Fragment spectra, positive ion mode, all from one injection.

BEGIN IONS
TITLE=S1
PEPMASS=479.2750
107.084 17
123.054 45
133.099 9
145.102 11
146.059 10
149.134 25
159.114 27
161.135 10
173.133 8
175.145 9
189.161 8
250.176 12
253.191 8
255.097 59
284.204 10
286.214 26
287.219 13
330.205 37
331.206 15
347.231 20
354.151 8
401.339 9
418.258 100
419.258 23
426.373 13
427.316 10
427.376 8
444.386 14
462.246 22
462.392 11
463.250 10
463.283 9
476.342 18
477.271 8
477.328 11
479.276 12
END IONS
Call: Best ion formula, uncertain: C25H39N2O7+. This scan alone may not settle the call. tR 4.9 min.

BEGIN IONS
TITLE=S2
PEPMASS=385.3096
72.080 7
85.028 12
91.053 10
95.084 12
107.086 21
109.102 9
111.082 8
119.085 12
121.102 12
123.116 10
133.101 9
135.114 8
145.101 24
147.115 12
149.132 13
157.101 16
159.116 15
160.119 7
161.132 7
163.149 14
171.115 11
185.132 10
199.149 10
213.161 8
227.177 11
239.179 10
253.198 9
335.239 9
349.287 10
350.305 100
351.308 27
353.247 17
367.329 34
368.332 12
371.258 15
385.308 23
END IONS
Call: Ion formula C26H41O2+; adduct and structure open. This scan alone may not settle the call. tR 5.0 min.

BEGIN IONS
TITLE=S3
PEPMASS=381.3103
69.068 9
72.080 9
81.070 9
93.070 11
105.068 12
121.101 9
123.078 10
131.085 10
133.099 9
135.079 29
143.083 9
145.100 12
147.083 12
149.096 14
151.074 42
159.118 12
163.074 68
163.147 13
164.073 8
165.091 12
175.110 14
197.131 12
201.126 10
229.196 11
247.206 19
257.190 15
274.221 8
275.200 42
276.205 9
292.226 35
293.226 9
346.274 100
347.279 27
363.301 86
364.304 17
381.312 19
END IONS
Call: Best ion formula, uncertain: C22H41N2O3+. (p = 0.55). tR 5.0 min.
Peak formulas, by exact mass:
- 381.312 C22H41N2O3+ precursor
- 363.301 C22H39N2O2+
- 346.274 C22H36NO2+
- 292.226 C18H30NO2+
- 247.206 C17H27O+
- 201.126 C14H17O+
- 165.091 C10H13O2+
- 163.147 C12H19+
- 163.074 C10H11O2+
- 151.074 C9H11O2+
- 149.096 C10H13O+
- 145.100 C11H13+
- 131.085 C10H11+
- 121.101 C9H13+
- 93.070 C7H9+
- 81.070 C6H9+
- 72.080 C4H10N+

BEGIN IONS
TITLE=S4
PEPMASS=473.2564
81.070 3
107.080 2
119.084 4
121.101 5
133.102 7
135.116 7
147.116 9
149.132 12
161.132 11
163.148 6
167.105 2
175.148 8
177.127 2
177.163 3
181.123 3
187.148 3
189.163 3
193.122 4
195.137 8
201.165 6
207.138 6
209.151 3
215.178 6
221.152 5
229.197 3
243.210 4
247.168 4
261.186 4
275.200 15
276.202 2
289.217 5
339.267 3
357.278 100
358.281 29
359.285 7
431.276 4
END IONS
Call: Ion formula C24H41O7S+; adduct and structure open. Some main peaks are unassigned, so the spectrum may be mixed. tR 5.1 min.

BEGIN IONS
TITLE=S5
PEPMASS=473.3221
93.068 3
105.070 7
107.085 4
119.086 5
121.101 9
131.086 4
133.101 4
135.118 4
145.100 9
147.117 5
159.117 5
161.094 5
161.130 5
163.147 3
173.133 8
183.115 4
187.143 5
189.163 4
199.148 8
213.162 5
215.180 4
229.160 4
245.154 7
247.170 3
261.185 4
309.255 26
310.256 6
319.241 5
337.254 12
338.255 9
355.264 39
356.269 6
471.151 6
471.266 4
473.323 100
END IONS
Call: Best ion formula, uncertain: C27H46NaO5+. Another ion of the same compound would help confirm this. (p = 0.54). tR 5.0 min.
Peak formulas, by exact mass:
- 473.323 C27H46NaO5+ precursor
- 355.264 C24H35O2+
- 319.241 C24H31+
- 261.185 C17H25O2+
- 215.180 C16H23+
- 199.148 C15H19+
- 189.163 C14H21+
- 163.147 C12H19+
- 159.117 C12H15+
- 147.117 C11H15+
- 133.101 C10H13+
- 131.086 C10H11+
- 121.101 C9H13+
- 119.086 C9H11+
- 107.085 C8H11+
- 105.070 C8H9+

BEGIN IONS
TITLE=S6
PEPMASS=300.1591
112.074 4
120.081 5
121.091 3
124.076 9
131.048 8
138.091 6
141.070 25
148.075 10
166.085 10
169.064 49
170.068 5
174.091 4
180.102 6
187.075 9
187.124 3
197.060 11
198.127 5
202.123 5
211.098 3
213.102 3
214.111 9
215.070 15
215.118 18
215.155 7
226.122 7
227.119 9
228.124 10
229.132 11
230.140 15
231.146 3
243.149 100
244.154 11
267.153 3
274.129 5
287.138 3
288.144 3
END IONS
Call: Best ion formula, uncertain: C18H22NO3+. Some main peaks are unassigned, so the spectrum may be mixed. tR 4.7 min.

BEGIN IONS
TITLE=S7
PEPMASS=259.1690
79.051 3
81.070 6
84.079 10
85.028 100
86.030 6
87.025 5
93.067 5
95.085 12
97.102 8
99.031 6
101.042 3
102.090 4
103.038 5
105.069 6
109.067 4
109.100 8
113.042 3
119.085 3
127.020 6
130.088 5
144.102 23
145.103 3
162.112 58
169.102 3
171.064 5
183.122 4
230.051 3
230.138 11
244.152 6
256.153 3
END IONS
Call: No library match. No confident formula. Low-mass fragments fit 95.085 C7H11+, 85.028 C4H5O2+. tR 5.0 min.

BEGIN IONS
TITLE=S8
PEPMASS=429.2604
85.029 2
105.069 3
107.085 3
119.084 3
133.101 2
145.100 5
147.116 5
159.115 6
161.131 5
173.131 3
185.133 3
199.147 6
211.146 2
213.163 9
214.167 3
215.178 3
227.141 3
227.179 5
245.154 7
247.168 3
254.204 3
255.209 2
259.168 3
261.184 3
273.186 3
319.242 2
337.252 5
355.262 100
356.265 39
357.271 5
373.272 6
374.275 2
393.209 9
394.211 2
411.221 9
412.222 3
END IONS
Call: Tentatively 3-Dehydrocholic acid, CC(CCC(=O)O)C1CCC2C3C(O)CC4CC(=O)CCC4(C)C3CC(O)C12C or a related isomer (C24H38O5, [M+Na]+). Another ion of the same compound would help confirm this. (p = 0.63). tR 5.1 min.
Peak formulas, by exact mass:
- 355.262 C24H35O2+
- 337.252 C24H33O+
- 245.154 C16H21O2+
- 227.179 C17H23+
- 213.163 C16H21+
- 199.147 C15H19+
- 161.131 C12H17+
- 147.116 C11H15+
- 145.100 C11H13+

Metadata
Organism: Homo sapiens
Acquired on: maXis
Study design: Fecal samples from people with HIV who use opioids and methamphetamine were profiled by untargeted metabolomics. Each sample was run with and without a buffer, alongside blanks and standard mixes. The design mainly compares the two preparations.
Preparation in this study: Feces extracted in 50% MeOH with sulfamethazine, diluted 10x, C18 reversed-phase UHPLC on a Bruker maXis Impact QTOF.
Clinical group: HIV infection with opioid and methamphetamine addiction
Method: C18 RP-UHPLC, Bruker maXis Impact
Material: feces
Extract: 50% methanol
Treatment: with buffer
Study: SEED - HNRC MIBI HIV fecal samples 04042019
